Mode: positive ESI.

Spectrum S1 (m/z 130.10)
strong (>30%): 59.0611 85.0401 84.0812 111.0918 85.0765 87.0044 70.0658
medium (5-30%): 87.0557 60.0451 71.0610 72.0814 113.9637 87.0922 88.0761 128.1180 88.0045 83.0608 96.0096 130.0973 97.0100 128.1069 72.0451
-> By mass alone: 72.0814 C4H10N+, 72.0451 C3H6NO+, 71.0610 C3H7N2+, 70.0658 C4H8N+, 60.0451 C2H6NO+, 59.0611 C2H7N2+. Possible markers: 70.0658 (proline immonium). No confident formula. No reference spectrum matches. Eluted at 1246 s.

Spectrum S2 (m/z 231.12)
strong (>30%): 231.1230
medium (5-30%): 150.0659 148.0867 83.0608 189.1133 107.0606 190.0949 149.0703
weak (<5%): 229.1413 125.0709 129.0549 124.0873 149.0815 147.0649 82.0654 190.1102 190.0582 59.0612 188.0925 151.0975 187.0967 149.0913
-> By mass alone: 149.0815 C6H13O4+, 125.0709 C6H9N2O+, 124.0873 C6H10N3+, 107.0606 C6H7N2+, 82.0654 C5H8N+. No confident formula. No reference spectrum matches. Eluted at 1243 s.

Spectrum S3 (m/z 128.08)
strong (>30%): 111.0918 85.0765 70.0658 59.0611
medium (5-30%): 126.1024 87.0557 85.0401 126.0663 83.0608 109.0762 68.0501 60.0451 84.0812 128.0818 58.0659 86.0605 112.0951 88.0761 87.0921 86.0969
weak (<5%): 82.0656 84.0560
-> By mass alone: 126.0663 C5H8N3O+, 60.0451 C2H6NO+, 59.0611 C2H7N2+, 58.0659 C3H8N+. No confident formula. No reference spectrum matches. Eluted at 1238 s.

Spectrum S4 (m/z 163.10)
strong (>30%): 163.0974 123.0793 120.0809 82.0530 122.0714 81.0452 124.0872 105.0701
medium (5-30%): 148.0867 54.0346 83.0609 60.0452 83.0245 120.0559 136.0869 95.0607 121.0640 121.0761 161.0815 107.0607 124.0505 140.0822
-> The ion at 82.0530 would be the monomer if this is a proton-bound dimer. By mass alone: 120.0809 C8H10N+, 120.0559 C6H6N3+, 107.0607 C6H7N2+, 105.0701 C8H9+, 95.0607 C5H7N2+, 83.0609 C4H7N2+, 81.0452 C4H5N2+. Possible markers: 120.0809 (phenylalanine immonium). No confident formula. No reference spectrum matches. Eluted at 1242 s.

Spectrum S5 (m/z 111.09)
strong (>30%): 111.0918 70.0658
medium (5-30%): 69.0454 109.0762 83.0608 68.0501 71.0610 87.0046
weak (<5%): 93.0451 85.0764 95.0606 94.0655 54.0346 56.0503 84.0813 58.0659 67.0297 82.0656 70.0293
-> By mass alone: 109.0762 C6H9N2+, 95.0606 C5H7N2+. No confident formula. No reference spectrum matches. Eluted at 1244 s.

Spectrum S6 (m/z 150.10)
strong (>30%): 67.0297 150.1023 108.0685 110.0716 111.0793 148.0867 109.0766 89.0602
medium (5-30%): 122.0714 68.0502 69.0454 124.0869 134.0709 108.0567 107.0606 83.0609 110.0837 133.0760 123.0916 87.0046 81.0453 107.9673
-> By mass alone: 89.0602 C4H9O2+, 83.0609 C4H7N2+, 69.0454 C3H5N2+, 68.0502 C4H6N+. Possible markers: 89.0602 (polyethylene glycol unit). No confident formula. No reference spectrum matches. Eluted at 1242 s.

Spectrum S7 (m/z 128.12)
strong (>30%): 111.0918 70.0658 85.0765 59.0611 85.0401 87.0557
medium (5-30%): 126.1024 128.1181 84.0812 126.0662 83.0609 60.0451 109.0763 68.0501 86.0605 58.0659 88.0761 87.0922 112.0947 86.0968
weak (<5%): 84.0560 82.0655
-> By mass alone: 111.0918 C6H11N2+, 87.0922 C4H11N2+, 86.0968 C5H12N+, 85.0765 C4H9N2+, 84.0812 C5H10N+, 83.0609 C4H7N2+, 70.0658 C4H8N+, 68.0501 C4H6N+, 59.0611 C2H7N2+. Possible markers: 84.0812 (lysine or pipecolate immonium), 70.0658 (proline immonium). No confident formula. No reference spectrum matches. Eluted at 1245 s.

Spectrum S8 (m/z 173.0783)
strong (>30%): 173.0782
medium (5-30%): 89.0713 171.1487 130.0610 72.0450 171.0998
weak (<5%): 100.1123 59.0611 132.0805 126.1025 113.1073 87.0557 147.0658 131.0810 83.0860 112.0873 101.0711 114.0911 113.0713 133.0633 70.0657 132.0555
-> By mass alone: 113.0713 C5H9N2O+, 112.0873 C5H10N3+, 101.0711 C4H9N2O+. No confident formula. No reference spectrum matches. Eluted at 1244 s.

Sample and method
Organism or sample type: Nostoc punctiforme
Acquired on: Q Exactive
Preparation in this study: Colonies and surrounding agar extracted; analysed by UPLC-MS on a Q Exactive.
Sample: medium: BG11 agar (with nitrogen); genotype: pks2 knockout; extract: colony and surrounding agar; strain: ATCC 29133 (PCC 73102)
Title: Nostoc punctiforme ATCC 29133
Accession: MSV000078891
